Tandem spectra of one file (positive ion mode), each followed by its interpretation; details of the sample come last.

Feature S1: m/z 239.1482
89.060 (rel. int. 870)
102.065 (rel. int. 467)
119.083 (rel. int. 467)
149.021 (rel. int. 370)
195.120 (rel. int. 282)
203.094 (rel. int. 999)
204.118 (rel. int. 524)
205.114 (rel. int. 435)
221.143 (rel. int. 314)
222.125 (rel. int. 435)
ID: Ion formula probably C10H23O6+. The call may need more than this one scan. Much of the strong signal is not assigned to this ion. RT = 84 s

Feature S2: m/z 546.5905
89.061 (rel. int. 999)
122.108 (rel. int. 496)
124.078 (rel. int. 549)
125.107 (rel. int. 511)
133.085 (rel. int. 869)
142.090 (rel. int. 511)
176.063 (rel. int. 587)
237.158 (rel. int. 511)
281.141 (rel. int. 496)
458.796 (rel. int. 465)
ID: Small ions: 125.107 C7H13N2+, 89.061 C4H9O2+. RT = 249 s

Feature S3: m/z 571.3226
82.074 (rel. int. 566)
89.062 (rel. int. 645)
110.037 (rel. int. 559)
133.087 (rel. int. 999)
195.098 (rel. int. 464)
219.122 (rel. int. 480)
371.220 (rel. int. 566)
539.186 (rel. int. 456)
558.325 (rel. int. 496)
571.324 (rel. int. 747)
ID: Unassigned. RT = 262 s

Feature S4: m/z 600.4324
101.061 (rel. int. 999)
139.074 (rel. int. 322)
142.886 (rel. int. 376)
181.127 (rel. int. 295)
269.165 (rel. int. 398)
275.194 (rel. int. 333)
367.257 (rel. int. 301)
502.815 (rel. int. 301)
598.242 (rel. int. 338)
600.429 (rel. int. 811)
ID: Small ions: 101.061 C5H9O2+. RT = 338 s

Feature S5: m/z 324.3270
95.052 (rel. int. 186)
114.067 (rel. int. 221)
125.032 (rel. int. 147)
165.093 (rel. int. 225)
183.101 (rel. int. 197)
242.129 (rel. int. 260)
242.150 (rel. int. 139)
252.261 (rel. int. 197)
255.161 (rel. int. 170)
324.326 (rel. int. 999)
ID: Ion formula probably C21H42NO+. Another ion of the same compound would help confirm this. Much of the strong signal is not assigned to this ion. RT = 395 s

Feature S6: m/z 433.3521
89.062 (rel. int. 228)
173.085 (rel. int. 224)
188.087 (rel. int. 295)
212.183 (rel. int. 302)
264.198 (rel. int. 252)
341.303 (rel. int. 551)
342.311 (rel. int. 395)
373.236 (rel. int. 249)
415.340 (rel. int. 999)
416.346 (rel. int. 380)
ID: Ion formula probably C24H49O6+. A better scan would help confirm this. Much of the strong signal is not assigned to this ion. RT = 465 s

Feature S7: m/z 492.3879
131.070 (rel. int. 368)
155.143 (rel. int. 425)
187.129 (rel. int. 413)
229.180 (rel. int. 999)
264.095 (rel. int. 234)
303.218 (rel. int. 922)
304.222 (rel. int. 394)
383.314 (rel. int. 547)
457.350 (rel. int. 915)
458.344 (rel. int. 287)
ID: Formula candidates: C26H54NO7+ (score 0.40, explains 71%). Precursor loses H2O + NH3 to 457.350. RT = 481 s

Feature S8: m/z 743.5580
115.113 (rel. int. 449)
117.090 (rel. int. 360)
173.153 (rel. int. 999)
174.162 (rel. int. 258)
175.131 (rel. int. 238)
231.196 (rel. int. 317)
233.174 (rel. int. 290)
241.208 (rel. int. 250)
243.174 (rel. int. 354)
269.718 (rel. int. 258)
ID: Unknown. RT = 490 s

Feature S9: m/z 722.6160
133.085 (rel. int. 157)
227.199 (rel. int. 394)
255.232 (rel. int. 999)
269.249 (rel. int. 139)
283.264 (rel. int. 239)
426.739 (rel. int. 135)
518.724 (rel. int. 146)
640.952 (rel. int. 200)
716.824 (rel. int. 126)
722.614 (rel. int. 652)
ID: Formula candidates: C40H84NO9+ (score 0.13, explains 44%). RT = 554 s

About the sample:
Source: Homo sapiens
Acquired on: maXis
Time: week 5.5
Method: C18 positive ESI, maXis Q-TOF
Clinical group: healthy
Treatment: common beauty products applied
Material: skin swab, Arm
Data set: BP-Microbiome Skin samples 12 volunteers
